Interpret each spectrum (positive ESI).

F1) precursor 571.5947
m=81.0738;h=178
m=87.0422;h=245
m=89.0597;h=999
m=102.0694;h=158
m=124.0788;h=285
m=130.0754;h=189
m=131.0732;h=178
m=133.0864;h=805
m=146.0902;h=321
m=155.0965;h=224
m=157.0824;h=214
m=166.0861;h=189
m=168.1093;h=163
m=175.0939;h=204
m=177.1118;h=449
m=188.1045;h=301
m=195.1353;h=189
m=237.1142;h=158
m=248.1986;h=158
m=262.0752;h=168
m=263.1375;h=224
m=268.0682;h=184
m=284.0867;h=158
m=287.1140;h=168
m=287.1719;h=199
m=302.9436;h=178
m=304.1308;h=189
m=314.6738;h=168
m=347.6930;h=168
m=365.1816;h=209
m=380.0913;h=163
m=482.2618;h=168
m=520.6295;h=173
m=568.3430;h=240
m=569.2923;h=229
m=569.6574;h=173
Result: Fragments with one fitting formula: 133.0864 C6H13O3+, 89.0597 C4H9O2+. Possible markers: 133.0864 (polyethylene glycol unit), 89.0597 (polyethylene glycol unit). Retention time: 4.0 min.

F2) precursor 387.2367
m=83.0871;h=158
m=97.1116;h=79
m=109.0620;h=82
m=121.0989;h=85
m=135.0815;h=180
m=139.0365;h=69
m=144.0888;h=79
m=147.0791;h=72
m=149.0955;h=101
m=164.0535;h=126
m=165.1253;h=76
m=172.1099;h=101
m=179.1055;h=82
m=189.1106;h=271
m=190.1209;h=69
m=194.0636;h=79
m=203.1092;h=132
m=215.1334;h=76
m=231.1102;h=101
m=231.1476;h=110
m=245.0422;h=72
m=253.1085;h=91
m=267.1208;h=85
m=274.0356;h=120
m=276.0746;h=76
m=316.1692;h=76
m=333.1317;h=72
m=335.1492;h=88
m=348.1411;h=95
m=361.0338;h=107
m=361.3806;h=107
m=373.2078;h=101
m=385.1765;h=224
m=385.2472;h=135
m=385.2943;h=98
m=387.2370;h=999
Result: Ion formula probably C20H35O7+. This scan alone may not settle the call. Retention time: 4.0 min.

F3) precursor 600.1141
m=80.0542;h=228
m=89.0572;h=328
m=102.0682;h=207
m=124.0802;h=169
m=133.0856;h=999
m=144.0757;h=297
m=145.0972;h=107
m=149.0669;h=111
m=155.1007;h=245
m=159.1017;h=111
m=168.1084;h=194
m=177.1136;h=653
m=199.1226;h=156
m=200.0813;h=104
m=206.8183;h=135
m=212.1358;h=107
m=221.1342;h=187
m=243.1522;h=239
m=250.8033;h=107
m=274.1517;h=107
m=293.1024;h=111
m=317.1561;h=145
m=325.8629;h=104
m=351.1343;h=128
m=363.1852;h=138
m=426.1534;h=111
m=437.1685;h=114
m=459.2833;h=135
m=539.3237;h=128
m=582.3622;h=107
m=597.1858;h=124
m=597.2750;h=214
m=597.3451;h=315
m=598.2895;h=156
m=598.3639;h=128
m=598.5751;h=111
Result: Fragments with one fitting formula: 159.1017 C8H15O3+, 145.0972 C6H13N2O2+, 133.0856 C6H13O3+. Possible markers: 133.0856 (polyethylene glycol unit). Retention time: 4.0 min.

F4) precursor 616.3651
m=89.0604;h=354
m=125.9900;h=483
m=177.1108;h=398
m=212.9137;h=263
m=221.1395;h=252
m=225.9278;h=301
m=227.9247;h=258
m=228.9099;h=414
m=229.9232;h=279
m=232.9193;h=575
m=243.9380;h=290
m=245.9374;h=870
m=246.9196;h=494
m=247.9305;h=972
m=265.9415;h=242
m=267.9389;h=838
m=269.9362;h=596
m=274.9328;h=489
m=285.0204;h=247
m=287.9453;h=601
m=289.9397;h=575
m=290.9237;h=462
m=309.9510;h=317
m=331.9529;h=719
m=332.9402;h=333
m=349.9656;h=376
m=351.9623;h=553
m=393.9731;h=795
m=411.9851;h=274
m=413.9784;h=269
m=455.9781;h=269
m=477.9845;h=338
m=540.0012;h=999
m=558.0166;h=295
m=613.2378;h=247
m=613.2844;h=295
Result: No annotation. Retention time: 4.1 min.

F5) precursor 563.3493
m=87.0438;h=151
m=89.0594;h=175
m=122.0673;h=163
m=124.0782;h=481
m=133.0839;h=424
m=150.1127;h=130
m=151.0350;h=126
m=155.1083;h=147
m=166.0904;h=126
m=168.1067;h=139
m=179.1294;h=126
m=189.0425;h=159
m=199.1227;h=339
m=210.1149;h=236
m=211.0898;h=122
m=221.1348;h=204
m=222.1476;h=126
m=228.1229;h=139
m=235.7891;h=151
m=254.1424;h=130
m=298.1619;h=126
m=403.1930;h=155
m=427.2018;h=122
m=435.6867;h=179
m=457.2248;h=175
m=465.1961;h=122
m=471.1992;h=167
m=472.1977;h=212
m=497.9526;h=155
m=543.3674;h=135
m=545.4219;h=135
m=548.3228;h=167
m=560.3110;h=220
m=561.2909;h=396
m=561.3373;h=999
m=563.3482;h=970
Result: Fragments with one fitting formula: 150.1127 C6H16NO3+, 89.0594 C4H9O2+, 87.0438 C4H7O2+. Possible markers: 89.0594 (polyethylene glycol unit). Retention time: 4.1 min.

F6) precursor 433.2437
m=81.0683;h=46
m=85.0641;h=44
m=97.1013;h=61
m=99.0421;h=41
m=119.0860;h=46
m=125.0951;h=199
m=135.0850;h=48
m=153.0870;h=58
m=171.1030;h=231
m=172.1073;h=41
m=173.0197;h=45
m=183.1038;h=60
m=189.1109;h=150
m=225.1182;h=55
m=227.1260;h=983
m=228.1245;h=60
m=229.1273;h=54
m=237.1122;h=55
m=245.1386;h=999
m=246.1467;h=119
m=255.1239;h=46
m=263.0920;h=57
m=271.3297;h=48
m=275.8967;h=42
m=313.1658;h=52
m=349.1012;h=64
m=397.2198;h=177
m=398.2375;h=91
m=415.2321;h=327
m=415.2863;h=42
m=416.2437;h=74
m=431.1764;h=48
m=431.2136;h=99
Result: Ion formula probably C21H37O9+. This scan alone may not settle the call. Retention time: 4.2 min.
Peak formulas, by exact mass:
- 415.2321: C21H35O8+
- 397.2198: C21H33O7+
- 245.1386: C12H21O5+
- 237.1122: C13H17O4+
- 189.1109: C9H17O4+
- 125.0951: C8H13O+
- 119.0860: C9H11+
- 97.1013: C7H13+
- 85.0641: C5H9O+

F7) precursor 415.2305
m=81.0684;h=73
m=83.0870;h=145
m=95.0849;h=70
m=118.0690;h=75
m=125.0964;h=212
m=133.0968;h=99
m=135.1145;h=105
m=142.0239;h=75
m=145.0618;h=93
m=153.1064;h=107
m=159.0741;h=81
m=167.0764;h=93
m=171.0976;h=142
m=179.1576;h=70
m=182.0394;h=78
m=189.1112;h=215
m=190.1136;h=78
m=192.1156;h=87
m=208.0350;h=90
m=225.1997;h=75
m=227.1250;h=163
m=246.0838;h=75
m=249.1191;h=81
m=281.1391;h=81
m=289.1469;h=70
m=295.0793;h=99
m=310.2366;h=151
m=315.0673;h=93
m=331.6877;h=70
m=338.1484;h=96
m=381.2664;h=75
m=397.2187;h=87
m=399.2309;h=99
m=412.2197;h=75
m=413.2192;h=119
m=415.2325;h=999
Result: Ion formula probably C21H35O8+. This scan alone may not settle the call. Retention time: 4.2 min.

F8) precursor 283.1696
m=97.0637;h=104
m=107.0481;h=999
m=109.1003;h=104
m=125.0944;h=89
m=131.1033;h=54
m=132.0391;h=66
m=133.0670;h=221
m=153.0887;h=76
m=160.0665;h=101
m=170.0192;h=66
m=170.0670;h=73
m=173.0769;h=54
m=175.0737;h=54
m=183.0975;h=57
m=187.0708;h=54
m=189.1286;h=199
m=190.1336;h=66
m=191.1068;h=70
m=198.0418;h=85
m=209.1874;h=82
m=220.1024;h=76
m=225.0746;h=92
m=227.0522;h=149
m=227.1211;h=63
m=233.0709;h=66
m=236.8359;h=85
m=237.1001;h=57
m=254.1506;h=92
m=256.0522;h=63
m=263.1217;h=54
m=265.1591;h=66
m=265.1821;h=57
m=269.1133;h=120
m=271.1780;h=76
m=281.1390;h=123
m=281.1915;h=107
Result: Likely formula C19H22O2 ([M+H]+, ion C19H23O2+). This scan alone may not settle the call. Retention time: 4.2 min.
Peak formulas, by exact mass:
- 265.1591: C19H21O+
- 191.1068: C12H15O2+
- 109.1003: C8H13+
- 107.0481: C7H7O+
- 97.0637: C6H9O+

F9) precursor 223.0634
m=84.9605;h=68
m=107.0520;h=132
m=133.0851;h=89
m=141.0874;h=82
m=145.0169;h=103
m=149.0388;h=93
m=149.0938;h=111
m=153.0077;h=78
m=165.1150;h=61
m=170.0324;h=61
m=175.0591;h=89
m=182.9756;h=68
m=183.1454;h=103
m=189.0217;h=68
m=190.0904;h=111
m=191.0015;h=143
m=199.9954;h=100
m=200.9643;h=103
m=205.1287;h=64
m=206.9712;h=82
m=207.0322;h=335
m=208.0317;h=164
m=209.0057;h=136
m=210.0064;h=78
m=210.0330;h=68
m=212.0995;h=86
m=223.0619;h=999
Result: Reads as siloxane background ion. This scan alone may not settle the call. Retention time: 4.2 min.

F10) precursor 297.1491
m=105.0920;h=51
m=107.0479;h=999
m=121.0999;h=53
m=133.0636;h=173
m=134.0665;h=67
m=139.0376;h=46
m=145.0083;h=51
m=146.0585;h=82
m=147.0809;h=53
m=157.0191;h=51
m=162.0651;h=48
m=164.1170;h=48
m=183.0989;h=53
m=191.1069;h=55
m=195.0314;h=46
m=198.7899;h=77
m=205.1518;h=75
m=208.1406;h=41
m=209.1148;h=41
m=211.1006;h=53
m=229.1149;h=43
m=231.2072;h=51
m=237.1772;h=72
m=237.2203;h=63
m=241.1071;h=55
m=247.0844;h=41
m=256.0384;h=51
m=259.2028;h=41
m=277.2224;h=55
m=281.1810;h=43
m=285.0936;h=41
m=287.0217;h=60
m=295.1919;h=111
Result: Likely formula C19H20O3 ([M+H]+, ion C19H21O3+). Retention time: 4.2 min.

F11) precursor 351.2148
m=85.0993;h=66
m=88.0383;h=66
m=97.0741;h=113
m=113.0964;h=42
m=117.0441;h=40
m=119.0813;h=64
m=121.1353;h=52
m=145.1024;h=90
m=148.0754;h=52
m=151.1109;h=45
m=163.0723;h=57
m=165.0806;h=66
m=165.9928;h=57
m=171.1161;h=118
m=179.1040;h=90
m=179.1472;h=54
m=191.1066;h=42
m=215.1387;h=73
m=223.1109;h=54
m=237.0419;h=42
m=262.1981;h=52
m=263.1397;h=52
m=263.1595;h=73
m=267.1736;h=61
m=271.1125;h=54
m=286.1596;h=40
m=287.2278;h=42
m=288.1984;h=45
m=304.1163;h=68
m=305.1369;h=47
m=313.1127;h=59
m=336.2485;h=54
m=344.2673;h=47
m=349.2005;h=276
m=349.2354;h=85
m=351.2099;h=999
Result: Fragments with one fitting formula: 171.1161 C13H15+, 119.0813 C4H11N2O2+, 117.0441 C7H5N2+, 113.0964 C7H13O+. Retention time: 4.3 min.

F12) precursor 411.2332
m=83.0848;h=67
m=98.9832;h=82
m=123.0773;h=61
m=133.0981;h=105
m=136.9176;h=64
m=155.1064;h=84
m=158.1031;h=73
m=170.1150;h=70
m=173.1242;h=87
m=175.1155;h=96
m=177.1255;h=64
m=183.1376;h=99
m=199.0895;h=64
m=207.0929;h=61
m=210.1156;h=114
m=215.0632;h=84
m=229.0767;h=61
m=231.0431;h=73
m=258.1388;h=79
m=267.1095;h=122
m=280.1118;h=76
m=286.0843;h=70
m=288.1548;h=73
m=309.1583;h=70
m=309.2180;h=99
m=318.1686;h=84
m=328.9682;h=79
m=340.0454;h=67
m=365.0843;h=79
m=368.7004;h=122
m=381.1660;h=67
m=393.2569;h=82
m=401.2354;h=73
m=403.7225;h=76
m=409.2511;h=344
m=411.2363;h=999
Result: Fragments with one fitting formula: 155.1064 C9H15O2+, 83.0848 C6H11+. Retention time: 4.3 min.

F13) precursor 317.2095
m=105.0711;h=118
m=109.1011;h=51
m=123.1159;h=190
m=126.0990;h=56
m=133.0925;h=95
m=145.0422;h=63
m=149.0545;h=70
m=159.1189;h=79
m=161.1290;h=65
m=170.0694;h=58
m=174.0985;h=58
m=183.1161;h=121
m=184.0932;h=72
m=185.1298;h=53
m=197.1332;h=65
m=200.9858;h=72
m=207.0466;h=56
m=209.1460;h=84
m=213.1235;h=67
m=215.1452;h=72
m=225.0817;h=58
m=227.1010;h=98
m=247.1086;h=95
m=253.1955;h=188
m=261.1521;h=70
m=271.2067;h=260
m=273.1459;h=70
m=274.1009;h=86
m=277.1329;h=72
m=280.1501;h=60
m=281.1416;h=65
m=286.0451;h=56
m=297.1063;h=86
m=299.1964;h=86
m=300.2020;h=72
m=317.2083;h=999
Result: Fragments with one fitting formula: 123.1159 C9H15+, 109.1011 C8H13+. Retention time: 4.3 min.

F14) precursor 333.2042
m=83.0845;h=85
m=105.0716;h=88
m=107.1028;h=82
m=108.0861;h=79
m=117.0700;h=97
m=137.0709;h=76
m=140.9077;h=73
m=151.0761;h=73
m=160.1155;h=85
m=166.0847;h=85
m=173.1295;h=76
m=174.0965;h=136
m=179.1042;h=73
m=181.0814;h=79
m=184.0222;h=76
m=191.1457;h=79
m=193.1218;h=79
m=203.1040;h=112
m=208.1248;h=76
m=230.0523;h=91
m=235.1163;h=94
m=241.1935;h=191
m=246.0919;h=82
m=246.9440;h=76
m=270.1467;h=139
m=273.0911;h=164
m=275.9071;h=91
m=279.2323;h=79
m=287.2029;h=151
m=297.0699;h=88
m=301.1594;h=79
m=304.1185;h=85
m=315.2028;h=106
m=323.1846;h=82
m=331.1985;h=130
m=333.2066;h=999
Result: Ion formula probably C20H29O4+. This scan alone may not settle the call. Retention time: 4.4 min.

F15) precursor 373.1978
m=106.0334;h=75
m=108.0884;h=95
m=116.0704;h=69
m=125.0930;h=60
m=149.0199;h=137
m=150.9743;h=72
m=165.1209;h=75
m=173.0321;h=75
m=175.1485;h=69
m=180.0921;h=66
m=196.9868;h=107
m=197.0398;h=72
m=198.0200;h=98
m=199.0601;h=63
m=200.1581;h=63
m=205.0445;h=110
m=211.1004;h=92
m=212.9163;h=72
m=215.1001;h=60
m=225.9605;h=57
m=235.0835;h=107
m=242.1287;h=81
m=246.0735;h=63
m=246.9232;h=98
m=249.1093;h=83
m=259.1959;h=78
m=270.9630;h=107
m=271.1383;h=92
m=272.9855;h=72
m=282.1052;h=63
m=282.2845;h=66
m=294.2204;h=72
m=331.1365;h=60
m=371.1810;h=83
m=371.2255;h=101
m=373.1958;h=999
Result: Ion formula probably C20H30NaO5+. Retention time: 4.5 min.

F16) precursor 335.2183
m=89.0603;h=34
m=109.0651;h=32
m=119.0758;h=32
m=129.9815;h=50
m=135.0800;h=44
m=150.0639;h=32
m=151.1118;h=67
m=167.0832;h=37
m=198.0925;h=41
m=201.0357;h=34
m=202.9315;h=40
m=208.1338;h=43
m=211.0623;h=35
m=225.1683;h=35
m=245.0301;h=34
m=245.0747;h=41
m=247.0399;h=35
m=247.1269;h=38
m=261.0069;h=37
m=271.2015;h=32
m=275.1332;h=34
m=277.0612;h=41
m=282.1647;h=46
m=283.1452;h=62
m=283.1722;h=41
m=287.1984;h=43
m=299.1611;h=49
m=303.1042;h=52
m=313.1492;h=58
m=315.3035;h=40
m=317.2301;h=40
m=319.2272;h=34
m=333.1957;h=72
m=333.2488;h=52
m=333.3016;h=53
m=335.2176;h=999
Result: Ion formula probably C18H32NaO4+. This scan alone may not settle the call. Retention time: 4.5 min.
